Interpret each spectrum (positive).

{"title": "S1", "precursorMz": 493.2817, "x": [119.0483,155.1182,156.1228,214.1942,229.2018,251.0707,265.0861,266.0918,322.1428,419.1982,450.2404,464.2520,465.2566,493.2813], "intensity": [72,264,65,128,239,146,645,151,80,96,95,160,64,1000], "annotation": ["","C8H15N2O+","","","C11H25N4O+","C16H11O3+","C17H13O3+","","","C25H27N2O4+ loss of C3H10N2","C26H32N3O4+ loss of C2H5N","","","C28H37N4O4+ (precursor)"]}
Call: [M+H]+ of C28H36N4O4; a weak lead is O=C1CC2NCCCNCCCCN(CCCN1)C(=O)C1c3c(cccc32)OC1c1ccc(O)cc1 or something close to it. Eluted at 3.2 min.
Possible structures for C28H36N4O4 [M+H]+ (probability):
- 0.27 O=C1C2c3cc(ccc3OC2c2ccc(O)cc2)C2CC(O)=NCCCN1CCCCNCCCN2
- 0.15 O=C1CC2NCCCNCCCCN(CCCN1)C(=O)C=Cc1ccc(O)c(c1)Oc1ccc2cc1
- 0.14 O=C1CC2NCCCNCCCCN(CCCN1)C(=O)C1c3c(cccc32)OC1c1ccc(O)cc1
- 0.44 none of these

{"title": "S2", "precursorMz": 317.1497, "x": [96.0803,97.0844,105.0320,106.0638,124.0758,125.0790,146.0967,147.1027,149.0586,150.0925,178.0906,196.0953,214.9172,289.1569], "intensity": [249,57,36,80,1000,111,93,21,114,68,26,21,23,69], "annotation": ["C6H10N+","","","","C7H10NO+","","C10H12N+","","","C9H12NO+","","","",""]}
Call: Ion C17H21N2O4+, likely [M+H]+ of C17H20N2O4; structure open. This scan alone may not settle the call. Eluted at 3.6 min.
Possible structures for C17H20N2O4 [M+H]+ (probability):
- 0.12 Cc1c(C=O)[nH]c(Cc2[nH]c(C=O)c(C)c2CCC(=O)O)c1C (in silico)
- 0.03 Cc1c(C=O)[nH]c(Cc2[nH]c(C=O)c(CCC(=O)O)c2C)c1C (in silico)
- 0.85 none of these

{"title": "S3", "precursorMz": 303.1704, "x": [124.0753,166.0855,213.1018,215.1180,215.1544,226.1228,227.1203,228.1257,229.1315,230.1417,243.1494,244.1526,257.1642,303.1707], "intensity": [55,181,77,128,62,56,60,120,68,53,1000,179,54,155], "annotation": ["C7H10NO+","C9H12NO2+","C13H13N2O+ loss of C4H10O2","C13H15N2O+ loss of C4H8O2","C14H19N2+ loss of C3H4O3","C15H16NO+ loss of C2H7NO2","","C14H16N2O+•","","","C15H19N2O+ loss of C2H4O2","","C16H21N2O+ loss of CH2O2","C17H23N2O3+ (precursor)"]}
Call: [M+H]+ of C17H22N2O3; a weak lead is CCC1=C(C)C(=O)NC1=Cc1[nH]c(C)c(CCC(=O)O)c1C or something close to it. Eluted at 5.0 min.
Possible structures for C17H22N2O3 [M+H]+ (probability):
- 0.20 CCC1=C(C)C(=O)NC1=Cc1[nH]c(C)c(CCC(=O)O)c1C
- 0.04 CCC1=C(CC)C(=Cc2[nH]cc(CCC(=O)O)c2C)NC1=O
- 0.03 CCC1=C(C)C(=O)NC1=Cc1cc(C)c(CCCC(=O)O)[nH]1
- 0.73 none of these

{"title": "S4", "precursorMz": 420.2284, "x": [130.0655,131.0677,136.0768,164.0715,166.0865,167.0933,180.1015,222.1129,277.1386,280.1198,295.1450,296.1492,297.1484], "intensity": [221,23,33,19,328,35,148,23,41,21,1000,264,47], "annotation": ["C9H8N+","","","","C9H12NO2+","","C10H14NO2+","","","","C18H19N2O2+","",""]}
Call: Ion formula probably C25H30N3O3+. Eluted at 5.2 min.

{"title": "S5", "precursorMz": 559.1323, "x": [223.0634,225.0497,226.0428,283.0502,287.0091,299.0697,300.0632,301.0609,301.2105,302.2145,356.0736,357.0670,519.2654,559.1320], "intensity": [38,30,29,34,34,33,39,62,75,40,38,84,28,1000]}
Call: Likely siloxane background ion. This scan alone may not settle the call. Eluted at 8.5 min.

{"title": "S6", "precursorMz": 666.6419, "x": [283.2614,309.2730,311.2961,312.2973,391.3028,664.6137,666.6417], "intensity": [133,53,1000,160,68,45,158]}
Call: Candidate ion formulas, none certain: C42H84NO4+ (score 0.31, explains 41%). Eluted at 9.0 min.

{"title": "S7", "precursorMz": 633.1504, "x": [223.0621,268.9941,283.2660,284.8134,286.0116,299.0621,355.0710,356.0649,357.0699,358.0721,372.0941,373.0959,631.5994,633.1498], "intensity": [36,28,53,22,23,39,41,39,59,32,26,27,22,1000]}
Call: Likely siloxane background ion. This scan alone may not settle the call. Eluted at 9.1 min.

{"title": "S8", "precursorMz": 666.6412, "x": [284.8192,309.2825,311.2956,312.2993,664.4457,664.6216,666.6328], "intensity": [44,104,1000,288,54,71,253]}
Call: Candidate ion formulas, none certain: C42H84NO4+ (score 0.56, explains 49%). Eluted at 9.2 min.

{"title": "S9", "precursorMz": 454.4261, "x": [93.0708,121.1007,138.1293,166.1231,167.1252,184.1334,185.1373,268.2966,270.3156,271.3180,408.4214,409.4241,436.4132,437.4202], "intensity": [81,164,535,776,114,493,94,104,1000,233,316,133,352,100], "annotation": ["C7H9+","C9H13+","","C10H16NO+","","C10H18NO2+","","","C18H40N+","","C27H54NO+ loss of CH2O2","","",""]}
Call: [M+H]+ of C28H55NO3; a weak lead is 10-(octadecylamino)-10-oxodecanoic acid, CCCCCCCCCCCCCCCCCCNC(=O)CCCCCCCCC(=O)O or something close to it. Class: Fatty Acyls. Eluted at 9.2 min.
Possible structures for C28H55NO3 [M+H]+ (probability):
- 0.69 10-(octadecylamino)-10-oxodecanoic acid, CCCCCCCCCCCCCCCCCCNC(=O)CCCCCCCCC(=O)O
- 0.31 none of these

{"title": "S10", "precursorMz": 537.5353, "x": [281.3010,282.2805,283.2849,299.3094,300.3094,318.7918,355.0720,363.7899,381.8038,426.8004], "intensity": [61,1000,179,123,98,65,51,60,55,57], "annotation": ["","C18H36NO+","","","","","","","",""]}
Call: [M+H]+ of C34H68N2O2; a weak lead is N-[2-(hexadecanoylamino)ethyl]hexadecanamide, CCCCCCCCCCCCCCCC(=O)NCCNC(=O)CCCCCCCCCCCCCCC or something close to it. This scan alone may not settle the call. Eluted at 9.5 min.
Possible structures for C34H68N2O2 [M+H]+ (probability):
- 0.68 N-[2-(hexadecanoylamino)ethyl]hexadecanamide, CCCCCCCCCCCCCCCC(=O)NCCNC(=O)CCCCCCCCCCCCCCC
- 0.32 none of these

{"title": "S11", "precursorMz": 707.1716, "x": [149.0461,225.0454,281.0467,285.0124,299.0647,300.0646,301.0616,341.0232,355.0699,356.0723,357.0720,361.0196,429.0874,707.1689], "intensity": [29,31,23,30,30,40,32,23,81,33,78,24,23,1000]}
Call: Likely siloxane background ion. This scan alone may not settle the call. Eluted at 9.5 min.

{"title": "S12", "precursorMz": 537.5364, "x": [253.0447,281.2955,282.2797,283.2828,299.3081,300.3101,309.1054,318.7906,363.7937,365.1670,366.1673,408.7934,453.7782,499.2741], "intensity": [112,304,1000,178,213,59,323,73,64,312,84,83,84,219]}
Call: Likely N-[2-(hexadecanoylamino)ethyl]hexadecanamide, CCCCCCCCCCCCCCCC(=O)NCCNC(=O)CCCCCCCCCCCCCCC or a close isomer (C34H68N2O2, [M+H]+). Eluted at 9.9 min.

{"title": "S13", "precursorMz": 565.5657, "x": [184.8893,281.2971,282.2798,283.2833,284.2817,299.3042,300.3091,309.3265,310.3116,311.3141,327.3378,328.3400,563.3712,565.5647], "intensity": [59,234,1000,236,50,321,56,265,915,297,300,94,33,149], "annotation": ["","","C18H36NO+","","","","","C20H41N2+","C20H40NO+","","C20H43N2O+","","","C36H73N2O2+ (precursor)"]}
Call: Likely N-[2-(hexadecanoylamino)ethyl]octadecanamide, CCCCCCCCCCCCCCCCCC(=O)NCCNC(=O)CCCCCCCCCCCCCCC or a close isomer (C36H72N2O2, [M+H]+). Eluted at 9.9 min.
Possible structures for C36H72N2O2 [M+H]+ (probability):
- 0.73 N-[2-(hexadecanoylamino)ethyl]octadecanamide, CCCCCCCCCCCCCCCCCC(=O)NCCNC(=O)CCCCCCCCCCCCCCC
- 0.27 none of these

{"title": "S14", "precursorMz": 565.5669, "x": [184.8882,281.2951,282.2792,283.2860,284.2903,299.3054,300.3083,309.3259,310.3119,311.3139,312.3182,327.3388,328.3413,565.5709], "intensity": [32,161,1000,151,22,245,75,187,942,321,19,237,38,87], "annotation": ["","C18H37N2+","C18H36NO+","","","C18H39N2O+","","C20H41N2+","C20H40NO+","","","","","C36H73N2O2+ (precursor)"]}
Call: Likely N-[2-(hexadecanoylamino)ethyl]octadecanamide, CCCCCCCCCCCCCCCCCC(=O)NCCNC(=O)CCCCCCCCCCCCCCC or a close isomer (C36H72N2O2, [M+H]+). Eluted at 9.9 min.
Possible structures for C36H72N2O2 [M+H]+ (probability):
- 0.73 N-[2-(hexadecanoylamino)ethyl]octadecanamide, CCCCCCCCCCCCCCCCCC(=O)NCCNC(=O)CCCCCCCCCCCCCCC
- 0.27 none of these

{"title": "S15", "precursorMz": 565.5674, "x": [281.2957,282.2200,282.2792,283.2841,284.2914,299.3064,300.3116,309.3263,310.3108,311.3159,312.3178,327.3376,328.3416,565.5688], "intensity": [186,13,1000,208,17,211,64,178,854,261,25,222,43,73], "annotation": ["C18H37N2+","","C18H36NO+","","","C18H39N2O+","","C20H41N2+","C20H40NO+","","","C20H43N2O+","","C36H73N2O2+ (precursor)"]}
Call: Likely N-[2-(hexadecanoylamino)ethyl]octadecanamide, CCCCCCCCCCCCCCCCCC(=O)NCCNC(=O)CCCCCCCCCCCCCCC or a close isomer (C36H72N2O2, [M+H]+). Eluted at 10.0 min.
Possible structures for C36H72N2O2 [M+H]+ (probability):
- 0.73 N-[2-(hexadecanoylamino)ethyl]octadecanamide, CCCCCCCCCCCCCCCCCC(=O)NCCNC(=O)CCCCCCCCCCCCCCC
- 0.27 none of these

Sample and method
Sample origin: Acinonyx jubatus
MS platform: maXis
Preparation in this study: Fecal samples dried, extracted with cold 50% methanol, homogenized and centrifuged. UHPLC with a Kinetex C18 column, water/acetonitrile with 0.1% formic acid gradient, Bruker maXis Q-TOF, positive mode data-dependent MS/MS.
Material: feces
Method: C18 UHPLC, maXis Q-TOF, positive mode
Treatment: diet transition phase 2
Extract: 50% methanol
Data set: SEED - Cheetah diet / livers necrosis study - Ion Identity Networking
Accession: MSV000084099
